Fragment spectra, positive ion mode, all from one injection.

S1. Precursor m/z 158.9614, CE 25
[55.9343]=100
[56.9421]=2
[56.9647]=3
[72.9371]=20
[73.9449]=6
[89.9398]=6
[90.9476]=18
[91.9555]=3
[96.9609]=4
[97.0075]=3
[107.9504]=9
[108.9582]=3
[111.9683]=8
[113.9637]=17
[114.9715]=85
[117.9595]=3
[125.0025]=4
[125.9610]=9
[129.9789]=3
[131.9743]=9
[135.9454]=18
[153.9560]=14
Likely inorganic or metal-containing ion. Estimated probability 0.80.

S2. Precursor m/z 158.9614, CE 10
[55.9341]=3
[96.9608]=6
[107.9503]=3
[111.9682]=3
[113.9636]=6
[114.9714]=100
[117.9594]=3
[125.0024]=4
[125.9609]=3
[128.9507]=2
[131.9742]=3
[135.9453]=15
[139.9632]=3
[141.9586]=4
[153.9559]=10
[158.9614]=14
Likely inorganic or metal-containing ion. Estimated probability 0.80.

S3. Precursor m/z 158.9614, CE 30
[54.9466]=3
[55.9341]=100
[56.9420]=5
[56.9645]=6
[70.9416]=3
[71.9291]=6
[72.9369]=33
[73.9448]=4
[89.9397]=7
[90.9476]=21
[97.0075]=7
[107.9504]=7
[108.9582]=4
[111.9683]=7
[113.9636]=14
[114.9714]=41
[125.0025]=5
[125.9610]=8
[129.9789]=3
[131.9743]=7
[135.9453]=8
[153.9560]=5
Likely inorganic or metal-containing ion. Estimated probability 0.80.

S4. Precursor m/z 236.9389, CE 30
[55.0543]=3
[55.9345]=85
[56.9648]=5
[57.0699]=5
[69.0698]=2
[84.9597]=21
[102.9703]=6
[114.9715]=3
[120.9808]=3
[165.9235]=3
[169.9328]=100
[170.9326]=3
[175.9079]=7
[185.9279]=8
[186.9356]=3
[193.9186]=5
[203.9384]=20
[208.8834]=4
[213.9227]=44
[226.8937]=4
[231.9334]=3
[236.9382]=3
Likely inorganic or metal-containing ion. This scan alone may not settle the call. Estimated probability 0.78.

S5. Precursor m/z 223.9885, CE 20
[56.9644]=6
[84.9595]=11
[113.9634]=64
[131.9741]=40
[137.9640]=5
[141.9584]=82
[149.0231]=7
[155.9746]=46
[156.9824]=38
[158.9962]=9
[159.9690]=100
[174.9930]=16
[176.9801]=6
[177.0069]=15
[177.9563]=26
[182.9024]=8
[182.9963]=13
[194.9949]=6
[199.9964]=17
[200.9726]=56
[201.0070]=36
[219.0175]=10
Likely inorganic or metal-containing ion. Estimated probability 0.80.

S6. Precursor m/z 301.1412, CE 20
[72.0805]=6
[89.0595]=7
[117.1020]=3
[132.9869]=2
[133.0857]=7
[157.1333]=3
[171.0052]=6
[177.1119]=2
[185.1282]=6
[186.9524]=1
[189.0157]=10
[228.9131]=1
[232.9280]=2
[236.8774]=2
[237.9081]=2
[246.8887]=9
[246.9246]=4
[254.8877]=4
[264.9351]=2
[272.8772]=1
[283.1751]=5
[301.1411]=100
C16H22NaO4+; most likely C16H22O4 as [M+Na]+. No structure assigned.

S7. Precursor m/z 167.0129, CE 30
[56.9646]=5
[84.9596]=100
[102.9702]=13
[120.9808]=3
Likely inorganic or metal-containing ion. Estimated probability 0.80.

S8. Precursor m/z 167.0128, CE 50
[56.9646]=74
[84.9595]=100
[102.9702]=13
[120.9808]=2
Likely inorganic or metal-containing ion. Estimated probability 0.80.

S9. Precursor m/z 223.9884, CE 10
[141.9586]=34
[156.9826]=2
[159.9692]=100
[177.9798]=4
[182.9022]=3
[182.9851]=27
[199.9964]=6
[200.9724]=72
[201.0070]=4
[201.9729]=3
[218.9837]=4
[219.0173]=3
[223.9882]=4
Likely inorganic or metal-containing ion. Estimated probability 0.80.

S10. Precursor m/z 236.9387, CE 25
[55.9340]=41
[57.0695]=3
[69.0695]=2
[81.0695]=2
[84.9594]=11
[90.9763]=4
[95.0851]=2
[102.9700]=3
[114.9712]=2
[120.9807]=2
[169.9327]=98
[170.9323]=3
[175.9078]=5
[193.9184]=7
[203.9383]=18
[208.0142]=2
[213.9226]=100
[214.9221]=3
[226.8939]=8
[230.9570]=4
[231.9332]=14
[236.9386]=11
Likely inorganic or metal-containing ion. Estimated probability 0.80.

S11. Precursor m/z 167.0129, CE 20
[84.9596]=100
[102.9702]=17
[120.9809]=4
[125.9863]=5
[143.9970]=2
Likely inorganic or metal-containing ion. Estimated probability 0.80.

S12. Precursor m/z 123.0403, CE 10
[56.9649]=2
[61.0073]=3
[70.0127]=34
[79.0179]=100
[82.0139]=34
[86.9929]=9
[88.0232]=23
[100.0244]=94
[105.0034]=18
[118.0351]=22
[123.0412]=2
Probably not a sample metabolite as such: magnesium adduct ion, MgC4H7N2O+. Estimated probability 0.87.

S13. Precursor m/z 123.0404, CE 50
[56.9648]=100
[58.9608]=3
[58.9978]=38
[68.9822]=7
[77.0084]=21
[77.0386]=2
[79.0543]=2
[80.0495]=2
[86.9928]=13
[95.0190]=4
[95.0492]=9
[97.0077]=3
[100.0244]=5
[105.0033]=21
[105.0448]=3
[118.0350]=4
Probably not a sample metabolite as such: magnesium adduct ion, MgC4H7N2O+. This scan alone may not settle the call. Estimated probability 0.85.

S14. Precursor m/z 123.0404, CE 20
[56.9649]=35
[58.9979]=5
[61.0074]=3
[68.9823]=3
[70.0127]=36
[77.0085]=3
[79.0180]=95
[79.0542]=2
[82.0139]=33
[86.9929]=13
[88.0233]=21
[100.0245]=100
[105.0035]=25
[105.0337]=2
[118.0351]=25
Probably not a sample metabolite as such: magnesium adduct ion, MgC4H7N2O+. Estimated probability 0.87.

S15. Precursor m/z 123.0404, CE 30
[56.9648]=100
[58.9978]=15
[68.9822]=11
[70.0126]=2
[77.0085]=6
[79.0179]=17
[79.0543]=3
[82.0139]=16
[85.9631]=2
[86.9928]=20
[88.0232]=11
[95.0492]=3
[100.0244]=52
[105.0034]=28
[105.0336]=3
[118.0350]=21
Probably not a sample metabolite as such: magnesium adduct ion, MgC4H7N2O+. This scan alone may not settle the call. Estimated probability 0.85.

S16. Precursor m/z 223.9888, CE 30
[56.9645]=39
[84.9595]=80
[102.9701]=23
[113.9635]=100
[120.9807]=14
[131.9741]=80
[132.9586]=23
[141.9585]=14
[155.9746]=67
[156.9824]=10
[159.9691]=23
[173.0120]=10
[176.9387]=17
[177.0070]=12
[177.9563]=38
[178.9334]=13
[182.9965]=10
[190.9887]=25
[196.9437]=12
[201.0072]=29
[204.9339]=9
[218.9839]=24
Likely inorganic or metal-containing ion. Estimated probability 0.65.

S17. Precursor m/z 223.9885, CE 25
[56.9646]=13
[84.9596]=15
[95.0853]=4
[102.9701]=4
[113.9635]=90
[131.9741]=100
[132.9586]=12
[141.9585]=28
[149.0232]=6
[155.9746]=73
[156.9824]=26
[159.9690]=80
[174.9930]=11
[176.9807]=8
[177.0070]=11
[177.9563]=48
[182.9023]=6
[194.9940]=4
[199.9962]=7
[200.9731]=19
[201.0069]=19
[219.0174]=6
Likely inorganic or metal-containing ion. Estimated probability 0.80.

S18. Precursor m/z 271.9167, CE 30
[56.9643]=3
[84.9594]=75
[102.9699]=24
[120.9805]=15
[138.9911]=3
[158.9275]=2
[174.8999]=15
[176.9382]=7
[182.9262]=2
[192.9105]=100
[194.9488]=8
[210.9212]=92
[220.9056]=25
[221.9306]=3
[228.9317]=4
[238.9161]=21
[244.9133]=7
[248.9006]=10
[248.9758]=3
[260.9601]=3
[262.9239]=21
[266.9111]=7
Likely inorganic or metal-containing ion. Estimated probability 0.80.

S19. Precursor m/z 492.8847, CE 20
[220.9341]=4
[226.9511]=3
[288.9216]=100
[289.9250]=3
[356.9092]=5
Likely inorganic or metal-containing ion. Estimated probability 0.80.

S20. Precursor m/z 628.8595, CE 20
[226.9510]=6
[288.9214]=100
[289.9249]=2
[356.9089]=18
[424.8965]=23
Likely inorganic or metal-containing ion. Estimated probability 0.80.

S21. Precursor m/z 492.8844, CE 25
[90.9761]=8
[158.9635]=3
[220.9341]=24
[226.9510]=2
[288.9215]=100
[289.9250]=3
Likely inorganic or metal-containing ion. Estimated probability 0.80.

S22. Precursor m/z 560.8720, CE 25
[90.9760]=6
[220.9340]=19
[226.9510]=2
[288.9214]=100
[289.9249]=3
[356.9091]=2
Likely inorganic or metal-containing ion. Estimated probability 0.80.

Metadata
Source given for the study: Homo sapiens
Title: Recurrent unidentified spectra of human plasma (consensus spectra)
